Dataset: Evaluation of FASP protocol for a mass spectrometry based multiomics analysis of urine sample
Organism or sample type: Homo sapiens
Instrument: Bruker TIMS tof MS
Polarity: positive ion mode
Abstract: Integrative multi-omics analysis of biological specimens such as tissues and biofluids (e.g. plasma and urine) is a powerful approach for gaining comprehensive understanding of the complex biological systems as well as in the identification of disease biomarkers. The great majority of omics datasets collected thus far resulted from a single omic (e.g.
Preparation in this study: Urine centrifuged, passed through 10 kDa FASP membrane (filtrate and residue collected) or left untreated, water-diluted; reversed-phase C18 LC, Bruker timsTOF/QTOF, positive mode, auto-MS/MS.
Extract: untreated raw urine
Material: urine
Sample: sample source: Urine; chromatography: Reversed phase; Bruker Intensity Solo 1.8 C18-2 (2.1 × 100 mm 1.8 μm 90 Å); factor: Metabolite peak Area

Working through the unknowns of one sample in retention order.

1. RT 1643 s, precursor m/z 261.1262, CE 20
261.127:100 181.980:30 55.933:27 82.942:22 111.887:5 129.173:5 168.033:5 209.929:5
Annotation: Tentative composition C10H22NaO6+. Another ion of the same compound would help confirm this.

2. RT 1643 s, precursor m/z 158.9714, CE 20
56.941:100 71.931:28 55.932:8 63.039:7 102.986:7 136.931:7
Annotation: Reads as inorganic or metal-containing ion.

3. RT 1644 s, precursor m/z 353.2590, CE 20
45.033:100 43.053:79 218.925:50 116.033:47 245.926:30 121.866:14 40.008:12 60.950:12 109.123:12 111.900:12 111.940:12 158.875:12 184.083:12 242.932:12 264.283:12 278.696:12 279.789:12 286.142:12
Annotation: Small ions: 116.033 C4H6NO3+, 45.033 C2H5O+, 43.053 C3H7+.

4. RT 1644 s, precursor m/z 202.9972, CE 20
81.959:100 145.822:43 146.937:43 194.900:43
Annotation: Reads as inorganic or metal-containing ion.

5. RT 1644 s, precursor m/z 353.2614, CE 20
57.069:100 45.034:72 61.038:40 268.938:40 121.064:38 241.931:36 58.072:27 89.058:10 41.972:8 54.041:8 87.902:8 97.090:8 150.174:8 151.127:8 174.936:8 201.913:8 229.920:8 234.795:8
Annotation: Small ions: 89.058 C4H9O2+, 57.069 C4H9+, 45.034 C2H5O+.

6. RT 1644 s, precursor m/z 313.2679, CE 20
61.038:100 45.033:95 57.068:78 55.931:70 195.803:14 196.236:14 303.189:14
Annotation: Composition C19H37O3+; not identified further. This scan alone may not settle the call. Much of the strong signal is not assigned to this ion.

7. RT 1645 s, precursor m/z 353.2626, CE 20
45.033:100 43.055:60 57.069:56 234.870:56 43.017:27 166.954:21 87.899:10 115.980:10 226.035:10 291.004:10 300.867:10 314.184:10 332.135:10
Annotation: Small ions: 57.069 C4H9+, 45.033 C2H5O+, 43.055 C3H7+, 43.017 C2H3O+. Tentative formulas, best first: C21H37O4+ (score 0.18, explains 47%).

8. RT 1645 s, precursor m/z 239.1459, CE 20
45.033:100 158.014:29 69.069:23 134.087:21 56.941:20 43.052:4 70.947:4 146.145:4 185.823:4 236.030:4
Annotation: Small ions: 69.069 C5H9+, 45.033 C2H5O+.

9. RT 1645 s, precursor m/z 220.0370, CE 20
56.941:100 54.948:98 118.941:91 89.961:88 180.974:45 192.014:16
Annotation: Reads as inorganic or metal-containing ion.

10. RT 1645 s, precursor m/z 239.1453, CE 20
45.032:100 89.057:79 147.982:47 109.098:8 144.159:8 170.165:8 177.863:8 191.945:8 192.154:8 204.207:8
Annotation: Composition C10H23O6+; not identified further. This scan alone may not settle the call. Much of the strong signal is not assigned to this ion.

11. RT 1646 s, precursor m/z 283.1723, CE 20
45.033:100[C2H5O+] 57.069:67[C4H9+] 71.049:37[C4H7O+] 47.037:30 109.105:30 69.074:29 81.071:28 123.115:28[C9H15+] 46.036:24 161.979:23 164.030:22 125.095:21[C8H13O+] 239.145:19[C10H23O6+ (loss of C2H4O)] 83.049:11[C5H7O+] 42.989:6 97.102:6[C7H13+] 111.051:6 119.075:6
Annotation: Tentative composition C12H27O7+. This scan alone may not settle the call.
Chance of each structure for C12H26O7 [M+H]+: Hexaethylene glycol, OCCOCCOCCOCCOCCOCCO (21%); none of these (79%)

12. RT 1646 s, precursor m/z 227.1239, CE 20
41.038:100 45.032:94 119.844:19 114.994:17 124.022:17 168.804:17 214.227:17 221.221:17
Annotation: Small ions: 45.032 C2H5O+, 41.038 C3H5+. Tentative formulas, best first: C12H19O4+ (score 0.15, explains 44%).

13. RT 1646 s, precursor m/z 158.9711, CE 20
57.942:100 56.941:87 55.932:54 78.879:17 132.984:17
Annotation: Reads as inorganic or metal-containing ion.

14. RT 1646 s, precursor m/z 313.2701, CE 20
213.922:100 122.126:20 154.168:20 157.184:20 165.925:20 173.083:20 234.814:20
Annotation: Composition C19H37O3+; not identified further. This scan alone may not settle the call. Much of the strong signal is not assigned to this ion.

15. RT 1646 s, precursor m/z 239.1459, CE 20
45.033:100[C2H5O+] 56.943:21 164.983:12
Annotation: [M+H]+ of C10H22O6, probably pentaethylene glycol, OCCOCCOCCOCCOCCO. Class: Organooxygen compounds. This scan alone may not settle the call.
Chance of each structure for C10H22O6 [M+H]+: pentaethylene glycol, OCCOCCOCCOCCOCCO (76%); none of these (24%)

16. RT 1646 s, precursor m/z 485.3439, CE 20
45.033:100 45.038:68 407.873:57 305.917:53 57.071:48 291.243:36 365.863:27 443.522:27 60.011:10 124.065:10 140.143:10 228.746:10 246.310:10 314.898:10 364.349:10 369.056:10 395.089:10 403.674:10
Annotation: Small ions: 140.143 C9H18N+, 57.071 C4H9+, 45.033 C2H5O+.

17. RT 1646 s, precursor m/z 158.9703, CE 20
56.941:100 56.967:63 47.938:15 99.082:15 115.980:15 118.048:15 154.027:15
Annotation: Reads as inorganic or metal-containing ion.

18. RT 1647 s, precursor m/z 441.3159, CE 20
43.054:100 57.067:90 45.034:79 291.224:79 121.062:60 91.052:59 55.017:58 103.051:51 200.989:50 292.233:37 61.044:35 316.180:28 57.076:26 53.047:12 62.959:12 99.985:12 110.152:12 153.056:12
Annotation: Small ions: 55.017 C3H3O+, 45.034 C2H5O+, 43.054 C3H7+.

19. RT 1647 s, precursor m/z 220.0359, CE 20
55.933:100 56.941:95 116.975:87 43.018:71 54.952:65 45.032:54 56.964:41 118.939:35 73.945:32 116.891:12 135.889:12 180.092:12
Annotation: Reads as inorganic or metal-containing ion.

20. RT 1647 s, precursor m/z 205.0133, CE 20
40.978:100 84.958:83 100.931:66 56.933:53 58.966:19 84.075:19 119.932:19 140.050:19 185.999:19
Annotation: Reads as inorganic or metal-containing ion.

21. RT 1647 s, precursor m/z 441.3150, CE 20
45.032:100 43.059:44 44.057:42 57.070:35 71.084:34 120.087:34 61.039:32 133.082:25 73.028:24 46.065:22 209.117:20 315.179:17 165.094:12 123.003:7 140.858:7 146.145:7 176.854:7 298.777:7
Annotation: Small ions: 73.028 C3H5O2+, 71.084 C5H11+, 57.070 C4H9+, 46.065 C2H8N+, 45.032 C2H5O+.

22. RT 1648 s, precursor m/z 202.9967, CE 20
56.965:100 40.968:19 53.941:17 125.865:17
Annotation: Reads as inorganic or metal-containing ion. The spectrum may be mixed.

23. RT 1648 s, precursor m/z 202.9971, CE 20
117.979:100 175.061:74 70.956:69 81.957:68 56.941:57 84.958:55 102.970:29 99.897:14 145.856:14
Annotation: Reads as inorganic or metal-containing ion.

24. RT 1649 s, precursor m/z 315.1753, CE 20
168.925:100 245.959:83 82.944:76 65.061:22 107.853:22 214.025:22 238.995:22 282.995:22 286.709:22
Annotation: Tentative composition C14H28NaO6+. Much of the strong signal is not assigned to this ion.

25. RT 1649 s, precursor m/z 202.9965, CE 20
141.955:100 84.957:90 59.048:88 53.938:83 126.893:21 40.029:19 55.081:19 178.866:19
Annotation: Reads as inorganic or metal-containing ion.
